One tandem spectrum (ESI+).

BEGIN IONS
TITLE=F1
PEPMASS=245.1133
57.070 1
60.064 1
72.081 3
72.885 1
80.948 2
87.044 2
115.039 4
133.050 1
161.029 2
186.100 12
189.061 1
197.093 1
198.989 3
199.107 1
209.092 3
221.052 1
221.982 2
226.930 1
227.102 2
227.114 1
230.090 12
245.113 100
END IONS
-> [M+H]+ of C10H16N2O5; probably palythine, COC1C(=N)CC(O)(CO)CC1=NCC(=O)O or a near isomer. Class: Carboxylic acids and derivatives. (p = 0.71). Elutes at 138 s.
Chance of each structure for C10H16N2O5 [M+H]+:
  palythine, COC1C(=N)CC(O)(CO)CC1=NCC(=O)O 41%
  other 59%
Annotated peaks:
  57.070 C4H9+
  72.081 C4H10N+
  87.044 C4H7O2+
  115.039 C5H7O3+
  133.050 C5H9O4+
  197.093 C9H13N2O3+ loss of CH4O2
  199.107 C9H15N2O3+ loss of CH2O2
  209.092 C10H13N2O3+ loss of 2 H2O
  227.102 C10H15N2O4+ loss of H2O
  230.090 C9H14N2O5+•
  245.113 precursor

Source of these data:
Source given for the study: environmental samples
Sample metadata: material: algae extract 5% in marine DOM; method: laboratory 24; extract: PPL solid-phase extraction
Title: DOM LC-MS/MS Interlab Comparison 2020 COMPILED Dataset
